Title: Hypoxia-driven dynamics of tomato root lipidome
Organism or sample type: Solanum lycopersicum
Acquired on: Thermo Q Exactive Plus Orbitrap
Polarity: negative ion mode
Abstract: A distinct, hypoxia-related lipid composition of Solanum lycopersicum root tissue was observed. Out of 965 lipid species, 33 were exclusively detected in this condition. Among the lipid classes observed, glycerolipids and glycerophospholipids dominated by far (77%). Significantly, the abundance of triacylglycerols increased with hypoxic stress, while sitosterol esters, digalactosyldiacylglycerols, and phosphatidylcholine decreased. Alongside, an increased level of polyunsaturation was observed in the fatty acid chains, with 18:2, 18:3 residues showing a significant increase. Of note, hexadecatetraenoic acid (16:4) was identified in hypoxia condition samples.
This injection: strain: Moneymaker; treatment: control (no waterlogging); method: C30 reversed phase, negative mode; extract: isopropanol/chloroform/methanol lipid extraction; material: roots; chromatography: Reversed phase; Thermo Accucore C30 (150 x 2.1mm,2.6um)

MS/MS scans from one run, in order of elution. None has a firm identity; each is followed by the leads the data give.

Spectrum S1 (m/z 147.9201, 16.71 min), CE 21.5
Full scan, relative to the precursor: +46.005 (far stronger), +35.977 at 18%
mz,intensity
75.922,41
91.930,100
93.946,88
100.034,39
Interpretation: Reads as inorganic or metal-containing ion. (p = 0.65)

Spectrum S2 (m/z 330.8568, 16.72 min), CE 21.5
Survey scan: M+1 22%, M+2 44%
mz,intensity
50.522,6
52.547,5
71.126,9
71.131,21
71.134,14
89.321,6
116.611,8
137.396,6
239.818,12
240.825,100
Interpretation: Reads as inorganic or metal-containing ion. This scan alone may not settle the call. (p = 0.78)

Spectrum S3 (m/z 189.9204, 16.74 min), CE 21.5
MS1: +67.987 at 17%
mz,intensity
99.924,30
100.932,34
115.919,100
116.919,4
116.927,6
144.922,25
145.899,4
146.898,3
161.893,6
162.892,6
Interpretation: Reads as inorganic or metal-containing ion. (p = 0.80)

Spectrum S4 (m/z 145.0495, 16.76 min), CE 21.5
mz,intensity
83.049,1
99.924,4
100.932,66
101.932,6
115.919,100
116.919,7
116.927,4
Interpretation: Reads as inorganic or metal-containing ion. (p = 0.80) The spectrum may be mixed.

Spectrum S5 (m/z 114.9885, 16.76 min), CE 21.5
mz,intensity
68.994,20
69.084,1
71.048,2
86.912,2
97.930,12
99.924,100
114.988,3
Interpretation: Reads as inorganic or metal-containing ion. This scan alone may not settle the call. (p = 0.78) The spectrum may be mixed.

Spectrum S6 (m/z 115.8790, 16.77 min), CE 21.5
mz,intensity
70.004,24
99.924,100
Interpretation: Reads as inorganic or metal-containing ion. This scan alone may not settle the call. (p = 0.78) The spectrum may be mixed.

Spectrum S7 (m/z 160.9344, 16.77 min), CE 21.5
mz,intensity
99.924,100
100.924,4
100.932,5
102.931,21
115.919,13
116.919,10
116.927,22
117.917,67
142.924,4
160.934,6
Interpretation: Reads as inorganic or metal-containing ion. (p = 0.80) The spectrum may be mixed.

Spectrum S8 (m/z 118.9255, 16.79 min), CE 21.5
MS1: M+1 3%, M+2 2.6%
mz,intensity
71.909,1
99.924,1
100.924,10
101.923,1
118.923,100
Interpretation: Reads as inorganic or metal-containing ion. (p = 0.80)

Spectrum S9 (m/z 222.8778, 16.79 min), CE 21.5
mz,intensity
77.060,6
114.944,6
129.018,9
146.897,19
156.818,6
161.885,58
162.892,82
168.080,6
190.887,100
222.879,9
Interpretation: Reads as inorganic or metal-containing ion. (p = 0.80)

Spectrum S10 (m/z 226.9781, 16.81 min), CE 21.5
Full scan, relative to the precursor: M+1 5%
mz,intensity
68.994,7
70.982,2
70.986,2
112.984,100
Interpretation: Reads as inorganic or metal-containing ion. (p = 0.65)

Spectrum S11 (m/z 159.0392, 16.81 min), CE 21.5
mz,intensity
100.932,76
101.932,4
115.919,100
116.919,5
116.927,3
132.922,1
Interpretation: Reads as inorganic or metal-containing ion. (p = 0.80) The spectrum may be mixed.

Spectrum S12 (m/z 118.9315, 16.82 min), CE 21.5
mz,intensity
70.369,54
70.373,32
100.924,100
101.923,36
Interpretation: Reads as inorganic or metal-containing ion. This scan alone may not settle the call. (p = 0.78) The spectrum may be mixed.

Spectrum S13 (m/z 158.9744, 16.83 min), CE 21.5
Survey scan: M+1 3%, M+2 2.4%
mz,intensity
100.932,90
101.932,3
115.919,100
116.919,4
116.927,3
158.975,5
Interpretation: Reads as inorganic or metal-containing ion. (p = 0.80)

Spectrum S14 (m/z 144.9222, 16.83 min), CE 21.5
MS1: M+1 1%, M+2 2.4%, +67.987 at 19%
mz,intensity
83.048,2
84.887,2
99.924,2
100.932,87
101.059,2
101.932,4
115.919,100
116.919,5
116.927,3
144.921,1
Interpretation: Reads as inorganic or metal-containing ion. (p = 0.80)

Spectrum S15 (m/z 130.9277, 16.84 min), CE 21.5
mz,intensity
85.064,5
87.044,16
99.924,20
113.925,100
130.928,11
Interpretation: Reads as inorganic or metal-containing ion. (p = 0.80)
